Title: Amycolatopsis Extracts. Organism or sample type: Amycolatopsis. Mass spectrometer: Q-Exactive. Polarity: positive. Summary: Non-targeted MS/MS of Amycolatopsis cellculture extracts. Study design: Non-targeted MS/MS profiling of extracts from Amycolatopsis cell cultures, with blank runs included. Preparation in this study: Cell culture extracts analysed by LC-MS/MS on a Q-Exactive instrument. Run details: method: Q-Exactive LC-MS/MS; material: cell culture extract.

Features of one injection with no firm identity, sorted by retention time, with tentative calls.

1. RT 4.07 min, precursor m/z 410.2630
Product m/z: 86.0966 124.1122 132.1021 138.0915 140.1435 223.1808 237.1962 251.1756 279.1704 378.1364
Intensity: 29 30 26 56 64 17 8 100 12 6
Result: Best ion formula, uncertain: C21H36N3O5+. Estimated probability 0.51.
Annotated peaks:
  86.0966 C5H12N+
  124.1122 C8H14N+
  132.1021 C6H14NO2+
  138.0915 C8H12NO+
  140.1435 C9H18N+
  223.1808 C13H23N2O+ loss of C8H13NO4
  237.1962 C14H25N2O+ loss of C7H11NO4
  251.1756 C14H23N2O2+ loss of C7H13NO3
  279.1704 C15H23N2O3+ loss of C6H13NO2

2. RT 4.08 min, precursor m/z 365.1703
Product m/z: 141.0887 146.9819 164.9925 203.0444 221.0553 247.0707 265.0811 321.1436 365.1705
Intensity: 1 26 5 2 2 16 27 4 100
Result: Likely bis(2-butoxyethyl) 2-hydroxyethyl phosphate, CCCCOCCOP(=O)(OCCO)OCCOCCCC (C14H31O7P, [M+Na]+). Class: Organic phosphoric acids and derivatives. Estimated probability 0.74.
Annotated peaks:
  141.0887 C6H14NaO2+
  146.9819 C2H5NaO4P+
  164.9925 C2H7NaO5P+
  203.0444 C6H13NaO4P+ loss of C8H18O3
  221.0553 C6H15NaO5P+ loss of C8H16O2
  247.0707 C8H17NaO5P+ loss of C6H14O2
  265.0811 C8H19NaO6P+ loss of C6H12O
  321.1436 C12H27NaO6P+ loss of C2H4O
  365.1705 precursor
Candidates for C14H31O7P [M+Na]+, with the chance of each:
  bis(2-butoxyethyl) 2-hydroxyethyl phosphate, CCCCOCCOP(=O)(OCCO)OCCOCCCC (0.74)
  not listed (0.26)

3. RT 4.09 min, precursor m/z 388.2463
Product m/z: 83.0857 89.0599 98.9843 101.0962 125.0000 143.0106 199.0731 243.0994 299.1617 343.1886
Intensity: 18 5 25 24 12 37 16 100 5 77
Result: Ion C16H39NO7P+, likely [M+NH4]+ of C16H35O7P; structure open. Class: Organic phosphoric acids and derivatives. Estimated probability 0.84.
Annotated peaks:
  83.0857 C6H11+
  89.0599 C4H9O2+
  98.9843 H4O4P+
  101.0962 C6H13O+
  125.0000 C2H6O4P+
  143.0106 C2H8O5P+
  199.0731 C6H16O5P+ loss of C10H23NO2
  243.0994 C8H20O6P+ loss of C8H19NO
  299.1617 C12H28O6P+ loss of C4H11NO
  343.1886 C14H32O7P+ loss of C2H7N
Candidates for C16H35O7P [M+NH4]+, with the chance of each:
  CCCCOCCOP(=O)(OCCOCC)OCCOCCCC (in silico) (0.10)
  not listed (0.90)

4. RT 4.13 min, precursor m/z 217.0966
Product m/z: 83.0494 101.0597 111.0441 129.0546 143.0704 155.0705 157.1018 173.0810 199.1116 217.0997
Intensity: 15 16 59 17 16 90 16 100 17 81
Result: Fragments with one fitting formula: 83.0494 C5H7O+.

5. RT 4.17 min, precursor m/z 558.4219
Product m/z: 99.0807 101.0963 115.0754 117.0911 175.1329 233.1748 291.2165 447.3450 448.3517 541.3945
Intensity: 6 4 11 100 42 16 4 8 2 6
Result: Tentatively PPG (9), CC(O)COC(C)COC(C)COC(C)COC(C)COC(C)COC(C)COC(C)COC(C)CO (C27H56O10, [M+NH4]+). Estimated probability 0.67.
Annotated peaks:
  99.0807 C6H11O+
  115.0754 C6H11O2+
  117.0911 C6H13O2+
  175.1329 C9H19O3+
  233.1748 C12H25O4+
  541.3945 C27H57O10+ loss of NH3
Candidates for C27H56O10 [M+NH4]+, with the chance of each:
  PPG (9), CC(O)COC(C)COC(C)COC(C)COC(C)COC(C)COC(C)COC(C)COC(C)CO (0.67)
  not listed (0.33)

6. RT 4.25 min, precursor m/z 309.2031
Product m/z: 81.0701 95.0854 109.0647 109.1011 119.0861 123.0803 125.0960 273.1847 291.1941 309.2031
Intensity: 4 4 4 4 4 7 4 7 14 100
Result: Best ion formula, uncertain: C16H30NaO4+. A better scan would help confirm this. Estimated probability 0.70.
Annotated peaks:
  81.0701 C6H9+
  95.0854 C7H11+
  109.0647 C7H9O+
  109.1011 C8H13+
  119.0861 C9H11+ loss of C7H19NaO4
  123.0803 C8H11O+ loss of C8H19NaO3
  125.0960 C8H13O+ loss of C8H17NaO3
  291.1941 C16H28NaO3+ loss of H2O
  309.2031 precursor

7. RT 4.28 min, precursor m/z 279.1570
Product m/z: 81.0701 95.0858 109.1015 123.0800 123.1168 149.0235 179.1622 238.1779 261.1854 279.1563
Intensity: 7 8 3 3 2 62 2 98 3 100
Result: Best ion formula, uncertain: C14H24NaO4+. The call may need more than this one scan.

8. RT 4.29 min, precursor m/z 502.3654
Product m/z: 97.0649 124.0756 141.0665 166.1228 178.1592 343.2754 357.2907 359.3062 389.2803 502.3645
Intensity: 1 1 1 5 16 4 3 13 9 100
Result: Candidate ion formulas, none certain: C29H48N3O4+, score 0.13.

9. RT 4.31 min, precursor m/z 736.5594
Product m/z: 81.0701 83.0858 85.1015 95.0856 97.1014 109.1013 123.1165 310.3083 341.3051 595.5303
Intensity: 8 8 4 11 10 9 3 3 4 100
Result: Fragments with one fitting formula: 109.1013 C8H13+, 97.1014 C7H13+, 95.0856 C7H11+, 83.0858 C6H11+, 81.0701 C6H9+.

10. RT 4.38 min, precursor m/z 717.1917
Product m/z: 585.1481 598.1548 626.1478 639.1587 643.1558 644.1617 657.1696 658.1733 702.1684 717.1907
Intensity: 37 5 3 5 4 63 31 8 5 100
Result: Precursor loses C2H4O2 to 657.1696, C5H8O4 to 585.1481.

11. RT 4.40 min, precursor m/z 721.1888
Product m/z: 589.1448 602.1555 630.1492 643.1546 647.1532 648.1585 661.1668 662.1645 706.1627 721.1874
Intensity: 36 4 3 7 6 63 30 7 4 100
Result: Candidate ion formulas, none certain: C35H33N2O15+, score 0.42; C23H37N4O22+, score 0.10. Precursor loses C2H4O2 to 661.1668, C5H8O4 to 589.1448.

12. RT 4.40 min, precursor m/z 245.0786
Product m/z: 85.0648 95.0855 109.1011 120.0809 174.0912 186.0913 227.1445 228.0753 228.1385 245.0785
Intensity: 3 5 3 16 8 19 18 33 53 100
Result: Fragments with one fitting formula: 109.1011 C8H13+, 95.0855 C7H11+.

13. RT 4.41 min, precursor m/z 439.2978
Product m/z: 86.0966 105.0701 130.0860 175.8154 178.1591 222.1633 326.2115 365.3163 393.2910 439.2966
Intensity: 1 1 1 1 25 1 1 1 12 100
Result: Candidate ion formulas, none certain: C27H39N2O3+, score 0.63. If right, neutral C27H38N2O3, [M+H]+. Assuming C27H39N2O3+: fragments: 393.2910 C26H37N2O+, 326.2115 C21H28NO2+, 178.1591 C12H20N+, 105.0701 C8H9+, 86.0966 C5H12N+. Precursor loses CH2O2 to 393.2910.

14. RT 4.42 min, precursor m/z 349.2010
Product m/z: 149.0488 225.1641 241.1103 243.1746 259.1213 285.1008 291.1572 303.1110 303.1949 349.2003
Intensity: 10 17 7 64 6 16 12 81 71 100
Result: Ion C20H29O5+, likely [M+H]+ of C20H28O5; structure open. Estimated probability 0.95.
Annotated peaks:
  225.1641 C17H21+ loss of C3H8O5
  243.1746 C17H23O+ loss of C3H6O4
  303.1949 C19H27O3+ loss of CH2O2
  349.2003 precursor

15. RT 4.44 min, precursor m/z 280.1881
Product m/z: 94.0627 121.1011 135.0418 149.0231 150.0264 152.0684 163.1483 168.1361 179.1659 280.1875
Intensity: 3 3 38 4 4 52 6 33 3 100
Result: Ion C14H27NNaO3+, likely [M+Na]+ of C14H27NO3; structure open. Estimated probability 0.80.
Annotated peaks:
  94.0627 C4H9NNa+ loss of C10H18O3
  121.1011 C9H13+ loss of C5H14NNaO3
  135.0418 C6H8NaO2+ loss of C8H19NO
  152.0684 C6H11NNaO2+ loss of C8H16O
  163.1483 C12H19+ loss of C2H8NNaO3
  168.1361 C8H19NNaO+ loss of C6H8O2
  280.1875 precursor
